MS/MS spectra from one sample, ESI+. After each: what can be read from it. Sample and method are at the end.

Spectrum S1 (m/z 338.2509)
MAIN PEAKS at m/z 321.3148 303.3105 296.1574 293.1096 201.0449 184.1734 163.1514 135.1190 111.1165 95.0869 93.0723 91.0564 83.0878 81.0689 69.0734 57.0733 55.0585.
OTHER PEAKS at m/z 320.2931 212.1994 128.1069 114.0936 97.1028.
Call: Best ion formula, uncertain: C20H36NOS+. Some main peaks are unassigned, so the spectrum may be mixed. It comes off at 38.7 min.

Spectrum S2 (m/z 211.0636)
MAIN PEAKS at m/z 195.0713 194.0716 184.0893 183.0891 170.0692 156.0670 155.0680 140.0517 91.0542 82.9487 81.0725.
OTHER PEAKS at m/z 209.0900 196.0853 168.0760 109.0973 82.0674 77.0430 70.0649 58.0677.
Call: Low-mass fragments fit 91.0542 C7H7+, 70.0649 C4H8N+. It comes off at 38.8 min.

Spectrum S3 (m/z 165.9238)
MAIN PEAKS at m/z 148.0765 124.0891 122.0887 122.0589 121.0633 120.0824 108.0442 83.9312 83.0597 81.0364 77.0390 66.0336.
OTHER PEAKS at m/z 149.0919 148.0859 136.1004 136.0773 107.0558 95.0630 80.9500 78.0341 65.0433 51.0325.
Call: No annotation. It comes off at 38.9 min.

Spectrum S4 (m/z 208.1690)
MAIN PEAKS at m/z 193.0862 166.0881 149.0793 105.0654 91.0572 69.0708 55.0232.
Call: Low-mass fragments fit 69.0708 C5H9+. It comes off at 39.0 min.

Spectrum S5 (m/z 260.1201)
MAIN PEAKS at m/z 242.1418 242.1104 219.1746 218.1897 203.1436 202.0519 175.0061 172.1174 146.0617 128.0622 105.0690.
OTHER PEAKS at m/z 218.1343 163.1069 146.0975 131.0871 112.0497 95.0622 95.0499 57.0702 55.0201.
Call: Mass differences fit H2O to 242.1104. Low-mass fragments fit 163.1069 C6H15N2O3+, 146.0975 C10H12N+, 57.0702 C4H9+. It comes off at 39.1 min.

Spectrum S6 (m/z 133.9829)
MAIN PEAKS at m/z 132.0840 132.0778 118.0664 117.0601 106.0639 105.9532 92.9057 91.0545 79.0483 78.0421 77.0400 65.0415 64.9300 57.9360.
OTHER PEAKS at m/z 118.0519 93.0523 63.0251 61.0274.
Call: No confident match or formula. It comes off at 39.1 min.

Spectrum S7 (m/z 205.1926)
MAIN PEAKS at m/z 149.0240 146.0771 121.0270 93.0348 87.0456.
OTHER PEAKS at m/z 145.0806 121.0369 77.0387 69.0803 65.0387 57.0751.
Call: No confident match or formula. It comes off at 39.2 min.

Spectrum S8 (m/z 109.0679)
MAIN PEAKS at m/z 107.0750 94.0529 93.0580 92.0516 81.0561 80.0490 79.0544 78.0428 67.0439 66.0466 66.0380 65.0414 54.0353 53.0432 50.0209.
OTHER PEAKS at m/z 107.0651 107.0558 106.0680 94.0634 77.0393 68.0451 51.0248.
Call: Unassigned. It comes off at 39.2 min.

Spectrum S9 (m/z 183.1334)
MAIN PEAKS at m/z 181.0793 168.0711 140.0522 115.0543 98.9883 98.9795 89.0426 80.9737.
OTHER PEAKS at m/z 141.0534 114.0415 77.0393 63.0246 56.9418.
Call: Unassigned. It comes off at 39.2 min.

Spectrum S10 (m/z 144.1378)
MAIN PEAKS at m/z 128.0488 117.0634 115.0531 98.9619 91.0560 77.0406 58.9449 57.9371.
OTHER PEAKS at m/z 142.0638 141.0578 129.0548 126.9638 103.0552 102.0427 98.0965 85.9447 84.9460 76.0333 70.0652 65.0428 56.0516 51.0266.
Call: Best ion formula, uncertain: C8H18NO+. Some main peaks are unassigned, so the spectrum may be mixed. It comes off at 39.3 min.

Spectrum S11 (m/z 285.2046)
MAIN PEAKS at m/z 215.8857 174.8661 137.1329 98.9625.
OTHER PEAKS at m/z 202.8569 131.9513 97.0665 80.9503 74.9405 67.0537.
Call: Best ion formula, uncertain: C16H29O4+. Another ion of the same compound would help confirm this. It comes off at 39.3 min.

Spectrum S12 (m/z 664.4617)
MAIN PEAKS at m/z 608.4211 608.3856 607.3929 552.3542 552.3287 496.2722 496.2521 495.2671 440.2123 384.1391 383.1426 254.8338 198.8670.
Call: Ranked ion formulas (unconfirmed): C34H66NO11+ 0.13. It comes off at 39.3 min.

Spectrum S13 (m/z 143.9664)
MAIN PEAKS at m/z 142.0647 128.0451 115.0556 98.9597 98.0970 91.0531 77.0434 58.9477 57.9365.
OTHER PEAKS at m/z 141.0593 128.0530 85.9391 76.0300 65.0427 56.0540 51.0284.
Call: Unassigned. It comes off at 39.4 min.

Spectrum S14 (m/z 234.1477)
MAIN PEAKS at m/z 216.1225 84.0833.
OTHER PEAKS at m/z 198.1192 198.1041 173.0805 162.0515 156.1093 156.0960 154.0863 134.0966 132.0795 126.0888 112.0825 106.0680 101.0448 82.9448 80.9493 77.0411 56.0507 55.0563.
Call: Best ion formula, uncertain: C14H20NO2+. Some main peaks are unassigned, so the spectrum may be mixed. It comes off at 39.5 min.

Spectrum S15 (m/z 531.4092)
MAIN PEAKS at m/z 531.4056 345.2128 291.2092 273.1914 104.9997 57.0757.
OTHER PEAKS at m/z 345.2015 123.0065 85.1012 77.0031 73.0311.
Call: [M+H]+ of C30H58O5S; a weak lead is Didodecyl 3,3'-sulphinylbispropionate, CCCCCCCCCCCCOC(=O)CC[S+]([O-])CCC(=O)OCCCCCCCCCCCC or something close to it. This scan alone may not settle the call. (p = 0.52). It comes off at 39.6 min.
Candidates for C30H58O5S [M+H]+, with the chance of each: Didodecyl 3,3'-sulphinylbispropionate, CCCCCCCCCCCCOC(=O)CC[S+]([O-])CCC(=O)OCCCCCCCCCCCC (0.52) | CCCCCCCCCCCCOC(=O)CCSCC(O)C(=O)OCCCCCCCCCCCC (0.06) | something else (0.42)
Assigned peaks: 85.1012: C6H13+ | 104.9997: C3H5O2S+ | 531.4056: C30H59O5S+ precursor

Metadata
Source given for the study: vinegar
Acquired on: Agilent 5977B,  TripleTOF5600
Material: commercial vinegar
Data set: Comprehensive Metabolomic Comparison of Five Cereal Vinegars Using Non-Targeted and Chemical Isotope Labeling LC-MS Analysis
